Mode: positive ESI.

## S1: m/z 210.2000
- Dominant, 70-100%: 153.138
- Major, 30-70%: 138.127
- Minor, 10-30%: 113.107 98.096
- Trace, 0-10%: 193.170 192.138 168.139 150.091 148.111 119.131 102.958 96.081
Not annotated. Retention 53.4 min.

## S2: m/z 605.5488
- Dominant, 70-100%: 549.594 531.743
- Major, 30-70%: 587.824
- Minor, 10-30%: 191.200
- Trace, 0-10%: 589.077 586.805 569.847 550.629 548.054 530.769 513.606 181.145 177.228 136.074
Ion formula C39H73O4+; adduct and structure open. A better scan would help confirm this. Retention 53.5 min.

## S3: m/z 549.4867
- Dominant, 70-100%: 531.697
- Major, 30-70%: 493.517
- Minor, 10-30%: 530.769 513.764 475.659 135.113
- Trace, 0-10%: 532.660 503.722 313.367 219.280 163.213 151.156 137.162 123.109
Ion formula C35H65O4+; adduct and structure open. A better scan would help confirm this. Retention 53.6 min.

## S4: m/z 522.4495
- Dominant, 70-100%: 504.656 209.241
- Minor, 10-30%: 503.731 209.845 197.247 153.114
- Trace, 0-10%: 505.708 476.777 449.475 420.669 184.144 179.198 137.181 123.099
Ion formula C32H60NO4+; adduct and structure open. A better scan would help confirm this. Much of the strong signal is not assigned to this ion. Retention 53.6 min.

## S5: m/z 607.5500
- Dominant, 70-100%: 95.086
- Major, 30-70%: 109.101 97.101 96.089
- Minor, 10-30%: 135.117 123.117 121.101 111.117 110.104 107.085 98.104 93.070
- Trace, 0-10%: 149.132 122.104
Fragments with one fitting formula: 149.132 C11H17+, 135.117 C10H15+, 123.117 C9H15+, 121.101 C9H13+, 111.117 C8H15+, 109.101 C8H13+, 107.085 C8H11+, 97.101 C7H13+, 95.086 C7H11+, 93.070 C7H9+. Retention 53.7 min.

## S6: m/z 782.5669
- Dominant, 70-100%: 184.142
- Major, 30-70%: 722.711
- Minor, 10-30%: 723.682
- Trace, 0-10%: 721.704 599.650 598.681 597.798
Ion formula probably C44H81NO8P+. Much of the strong signal is not assigned to this ion. Retention 53.7 min.

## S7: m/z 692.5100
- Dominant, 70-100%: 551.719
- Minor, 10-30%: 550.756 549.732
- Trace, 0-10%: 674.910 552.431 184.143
Ion formula probably C40H70NO8+. A better scan would help confirm this. Much of the strong signal is not assigned to this ion. Retention 53.7 min.

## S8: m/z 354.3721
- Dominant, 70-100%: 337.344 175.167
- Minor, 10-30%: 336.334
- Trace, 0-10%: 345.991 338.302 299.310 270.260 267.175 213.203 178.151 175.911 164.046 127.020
Ion formula probably C23H48NO+. Much of the strong signal is not assigned to this ion. Retention 53.8 min.

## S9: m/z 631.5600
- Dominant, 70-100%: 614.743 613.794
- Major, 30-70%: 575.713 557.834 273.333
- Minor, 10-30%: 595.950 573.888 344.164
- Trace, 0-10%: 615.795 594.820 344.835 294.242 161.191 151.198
Ion formula probably C41H75O4+. A better scan would help confirm this. Much of the strong signal is not assigned to this ion. Retention 53.9 min.

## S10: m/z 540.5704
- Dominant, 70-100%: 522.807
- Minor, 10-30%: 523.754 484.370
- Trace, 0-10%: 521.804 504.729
Ion formula probably C35H74NO2+. Retention 54.1 min.

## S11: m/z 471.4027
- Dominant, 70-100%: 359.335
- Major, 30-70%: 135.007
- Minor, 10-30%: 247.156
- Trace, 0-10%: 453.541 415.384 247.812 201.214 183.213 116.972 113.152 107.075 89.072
Ion formula probably C28H55O5+. A better scan would help confirm this. Much of the strong signal is not assigned to this ion. Retention 54.1 min.

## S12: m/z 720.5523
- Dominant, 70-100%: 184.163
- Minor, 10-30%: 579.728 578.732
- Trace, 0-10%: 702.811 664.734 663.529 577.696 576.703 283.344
Ion formula probably C39H79NO8P+. A better scan would help confirm this. Much of the strong signal is not assigned to this ion. Retention 54.3 min.

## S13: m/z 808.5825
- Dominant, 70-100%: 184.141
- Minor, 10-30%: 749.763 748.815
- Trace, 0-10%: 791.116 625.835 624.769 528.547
Ion formula probably C46H83NO8P+. Much of the strong signal is not assigned to this ion. Retention 54.4 min.

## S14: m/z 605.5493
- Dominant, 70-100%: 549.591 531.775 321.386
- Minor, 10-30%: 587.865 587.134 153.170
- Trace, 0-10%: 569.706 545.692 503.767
Ion formula C39H73O4+; adduct and structure open. A better scan would help confirm this. Retention 54.5 min.

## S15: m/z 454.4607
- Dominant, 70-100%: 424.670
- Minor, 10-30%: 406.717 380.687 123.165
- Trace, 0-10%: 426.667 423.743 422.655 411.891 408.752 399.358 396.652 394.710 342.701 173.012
Ion formula C29H60NO2+; adduct and structure open. A better scan would help confirm this. Much of the strong signal is not assigned to this ion. Retention 54.6 min.

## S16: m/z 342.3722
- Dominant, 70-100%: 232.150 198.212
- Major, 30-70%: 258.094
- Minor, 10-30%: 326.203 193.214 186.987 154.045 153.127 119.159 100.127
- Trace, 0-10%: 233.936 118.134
Ion formula probably C22H48NO+. A better scan would help confirm this. Much of the strong signal is not assigned to this ion. Retention 54.7 min.

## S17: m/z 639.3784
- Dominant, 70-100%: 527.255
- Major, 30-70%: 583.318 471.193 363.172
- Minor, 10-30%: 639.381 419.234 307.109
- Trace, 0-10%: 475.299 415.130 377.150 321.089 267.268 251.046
Losses from the precursor: C4H8 to 583.318. Formula candidates: C38H56O6P+, score 0.18. Retention 54.7 min.

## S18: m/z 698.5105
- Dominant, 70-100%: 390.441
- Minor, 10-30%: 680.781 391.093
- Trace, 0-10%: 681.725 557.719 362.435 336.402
Ion formula probably C39H73NO7P+. Retention 54.8 min.

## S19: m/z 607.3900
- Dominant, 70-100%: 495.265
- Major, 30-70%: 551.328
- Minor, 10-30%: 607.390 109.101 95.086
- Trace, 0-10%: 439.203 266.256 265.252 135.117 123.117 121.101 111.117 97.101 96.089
Likely formula C38H55O4P ([M+H]+, ion C38H56O4P+). (p = 0.81). Retention 54.8 min.
Assigned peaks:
- 607.390 precursor
- 551.328 C34H48O4P+ (loss of C4H8)
- 495.265 C30H40O4P+
- 439.203 C26H32O4P+
- 265.252 C18H33O+
- 135.117 C10H15+
- 123.117 C9H15+
- 121.101 C9H13+
- 111.117 C8H15+
- 109.101 C8H13+
- 97.101 C7H13+
- 95.086 C7H11+
Structure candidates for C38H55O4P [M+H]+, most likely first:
- CC(C)(C)c1ccc(OP(=O)(Oc2ccc(C(C)(C)C)cc2C(C)(C)C)Oc2ccc(C(C)(C)C)cc2C(C)(C)C)cc1 (in silico) 0.15
- (2-tert-butylphenyl) bis(2,4-ditert-butylphenyl) phosphate, CC(C)(C)c1ccc(OP(=O)(Oc2ccccc2C(C)(C)C)Oc2ccc(C(C)(C)C)cc2C(C)(C)C)c(C(C)(C)C)c1 0.06
- none of these 0.79

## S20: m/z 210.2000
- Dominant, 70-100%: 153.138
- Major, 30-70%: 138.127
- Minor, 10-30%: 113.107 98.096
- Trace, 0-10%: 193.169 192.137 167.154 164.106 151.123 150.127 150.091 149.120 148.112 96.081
Unassigned. Retention 54.8 min.

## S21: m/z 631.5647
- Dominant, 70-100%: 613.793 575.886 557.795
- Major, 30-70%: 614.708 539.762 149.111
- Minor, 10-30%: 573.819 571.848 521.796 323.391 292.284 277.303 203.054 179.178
Ion formula probably C41H75O4+. A better scan would help confirm this. Retention 54.9 min.

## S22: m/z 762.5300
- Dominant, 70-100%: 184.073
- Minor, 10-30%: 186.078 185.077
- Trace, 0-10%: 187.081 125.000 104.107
Likely formula C40H76NO10P ([M+H]+, ion C40H77NO10P+). Likely class: Glycerophospholipids. (p = 0.97). Retention 54.9 min.
Assigned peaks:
- 184.073 C5H15NO4P+

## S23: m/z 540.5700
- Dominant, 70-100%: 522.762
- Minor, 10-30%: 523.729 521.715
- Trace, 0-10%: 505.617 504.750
Ion formula probably C35H74NO2+. Retention 55.1 min.

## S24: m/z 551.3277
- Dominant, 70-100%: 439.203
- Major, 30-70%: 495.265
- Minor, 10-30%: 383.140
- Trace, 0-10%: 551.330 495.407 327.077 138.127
[M+H]+ of C34H47O4P; a weak lead is bis(2,4-ditert-butylphenyl) phenyl phosphate, CC(C)(C)c1ccc(OP(=O)(Oc2ccccc2)Oc2ccc(C(C)(C)C)cc2C(C)(C)C)c(C(C)(C)C)c1 or something close to it. Likely class: Organic phosphoric acids and derivatives. (p = 0.52). Retention 55.1 min.
Assigned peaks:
- 551.330 precursor
- 495.265 C30H40O4P+ (loss of C4H8)
- 439.203 C26H32O4P+
- 383.140 C22H24O4P+
Structure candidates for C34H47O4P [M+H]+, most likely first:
- bis(2,4-ditert-butylphenyl) phenyl phosphate, CC(C)(C)c1ccc(OP(=O)(Oc2ccccc2)Oc2ccc(C(C)(C)C)cc2C(C)(C)C)c(C(C)(C)C)c1 0.34
- none of these 0.66

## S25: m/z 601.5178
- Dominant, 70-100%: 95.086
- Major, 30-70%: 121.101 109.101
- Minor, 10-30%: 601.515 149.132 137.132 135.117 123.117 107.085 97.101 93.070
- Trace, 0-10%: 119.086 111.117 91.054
Likely formula C39H70O5 ([M+H-H2O]+, ion C39H69O4+). (p = 0.83). Retention 55.1 min.
Assigned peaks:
- 601.515 precursor
- 149.132 C11H17+
- 137.132 C10H17+
- 135.117 C10H15+
- 123.117 C9H15+
- 121.101 C9H13+
- 119.086 C9H11+
- 111.117 C8H15+
- 109.101 C8H13+
- 107.085 C8H11+
- 97.101 C7H13+
- 95.086 C7H11+
- 93.070 C7H9+
- 91.054 C7H7+

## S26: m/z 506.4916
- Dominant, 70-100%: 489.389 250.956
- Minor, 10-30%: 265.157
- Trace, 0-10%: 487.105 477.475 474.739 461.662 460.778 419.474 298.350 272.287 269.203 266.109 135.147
Ion formula C33H64NO2+; adduct and structure open. A better scan would help confirm this. Much of the strong signal is not assigned to this ion. Retention 55.2 min.

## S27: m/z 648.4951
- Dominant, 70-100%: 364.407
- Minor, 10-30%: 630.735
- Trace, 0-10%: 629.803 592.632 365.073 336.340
Ion formula C35H71NO7P+; adduct and structure open. Likely class: Glycerophospholipids. A better scan would help confirm this. (p = 0.97). Retention 55.2 min.

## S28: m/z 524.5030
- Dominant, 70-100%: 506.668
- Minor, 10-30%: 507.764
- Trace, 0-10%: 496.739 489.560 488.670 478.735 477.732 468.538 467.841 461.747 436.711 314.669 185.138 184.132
Ion formula probably C33H66NO3+. A better scan would help confirm this. Retention 55.2 min.

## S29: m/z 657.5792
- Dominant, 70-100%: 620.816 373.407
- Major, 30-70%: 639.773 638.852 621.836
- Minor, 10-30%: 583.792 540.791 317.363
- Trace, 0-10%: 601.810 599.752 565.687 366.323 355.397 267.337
Ion formula probably C43H77O4+. A better scan would help confirm this. Much of the strong signal is not assigned to this ion. Retention 55.3 min.

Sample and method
Organism or sample type: Homo sapiens
Acquired on: LTQ Orbitrap Velos
Study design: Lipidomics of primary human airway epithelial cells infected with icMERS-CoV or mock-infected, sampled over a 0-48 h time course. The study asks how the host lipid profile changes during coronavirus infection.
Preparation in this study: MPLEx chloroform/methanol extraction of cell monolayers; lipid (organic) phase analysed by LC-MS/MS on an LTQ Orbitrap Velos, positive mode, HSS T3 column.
Run details: time: 0 h; treatment: icMERS-CoV infection; method: lipidomics LC-MS/MS positive mode, HSS T3 column, LTQ Orbitrap Velos; material: primary human airway epithelial cells
Project: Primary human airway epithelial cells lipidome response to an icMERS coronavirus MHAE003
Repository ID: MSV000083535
